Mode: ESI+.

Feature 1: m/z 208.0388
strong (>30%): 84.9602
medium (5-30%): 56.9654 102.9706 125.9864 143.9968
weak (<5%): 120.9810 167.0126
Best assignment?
Reads as inorganic or metal-containing ion. Confidence 0.80. Observed at 664 s.

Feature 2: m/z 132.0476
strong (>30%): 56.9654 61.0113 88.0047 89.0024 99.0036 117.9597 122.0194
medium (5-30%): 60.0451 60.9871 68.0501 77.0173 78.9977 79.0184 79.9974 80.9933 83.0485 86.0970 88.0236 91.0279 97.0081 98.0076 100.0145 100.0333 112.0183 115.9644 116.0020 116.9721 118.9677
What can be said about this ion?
By mass alone: 68.0501 C4H6N+, 60.0451 C2H6NO+. Observed at 664 s.

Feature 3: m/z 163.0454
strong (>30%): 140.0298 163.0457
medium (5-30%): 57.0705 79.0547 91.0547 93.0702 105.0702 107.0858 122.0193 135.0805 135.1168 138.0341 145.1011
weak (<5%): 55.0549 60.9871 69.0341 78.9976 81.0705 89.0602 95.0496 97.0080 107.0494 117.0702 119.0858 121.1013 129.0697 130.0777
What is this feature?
By mass alone: 91.0547 C7H7+. Observed at 668 s.

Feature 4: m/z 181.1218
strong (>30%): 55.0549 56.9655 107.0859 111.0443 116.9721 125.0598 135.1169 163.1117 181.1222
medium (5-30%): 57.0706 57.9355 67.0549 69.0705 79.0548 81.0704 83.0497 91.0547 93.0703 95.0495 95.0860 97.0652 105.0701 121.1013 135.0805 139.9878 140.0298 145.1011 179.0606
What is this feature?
Mass differences fit H2O to 163.1117, 2 H2O to 145.1011, CH2O2 to 135.1169, C4H8 to 125.0598. Likely formula C11H16O2 ([M+H]+, ion C11H17O2+). Confidence 0.83. Observed at 666 s.

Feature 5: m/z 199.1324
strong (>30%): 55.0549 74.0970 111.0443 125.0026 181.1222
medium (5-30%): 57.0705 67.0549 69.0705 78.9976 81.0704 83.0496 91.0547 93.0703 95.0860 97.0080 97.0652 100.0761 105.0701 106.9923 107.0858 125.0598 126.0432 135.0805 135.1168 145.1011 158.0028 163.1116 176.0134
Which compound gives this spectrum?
Mass differences fit H2O to 181.1222, 2 H2O to 163.1116, 3 H2O to 145.1011, CH2O2 + H2O to 135.1168. Likely formula C11H18O3 ([M+H]+, ion C11H19O3+). Confidence 0.85. Observed at 668 s.

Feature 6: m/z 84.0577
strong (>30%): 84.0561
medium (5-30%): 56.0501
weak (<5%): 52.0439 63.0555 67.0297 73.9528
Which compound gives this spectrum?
By mass alone: 67.0297 C3H3N2+, 56.0501 C3H6N+. Observed at 663 s.

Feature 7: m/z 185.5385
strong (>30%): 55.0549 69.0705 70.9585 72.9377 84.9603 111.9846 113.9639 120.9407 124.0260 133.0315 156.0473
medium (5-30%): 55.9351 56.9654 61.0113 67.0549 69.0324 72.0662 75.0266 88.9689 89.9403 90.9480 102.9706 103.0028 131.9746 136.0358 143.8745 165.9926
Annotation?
Not annotated. Observed at 667 s.

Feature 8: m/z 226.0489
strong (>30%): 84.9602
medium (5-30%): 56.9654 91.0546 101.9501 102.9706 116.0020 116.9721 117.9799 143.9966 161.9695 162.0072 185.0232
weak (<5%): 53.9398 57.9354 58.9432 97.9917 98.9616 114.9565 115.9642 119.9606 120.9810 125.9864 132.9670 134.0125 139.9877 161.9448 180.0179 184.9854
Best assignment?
Reads as inorganic or metal-containing ion. Confidence 0.80. Observed at 664 s.

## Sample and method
Species: Arabidopsis thaliana
Instrument: Q Exactive
Treatment: wounding
Genotype: sulfotransferase 2a mutant
Extract: methanol-water (1:1)
Method: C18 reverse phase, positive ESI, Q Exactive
Setting: ambient light
Time: 0 h after wounding
Material: leaves
Data set: Athaliana WT mutant 0-6h positive mode
Accession: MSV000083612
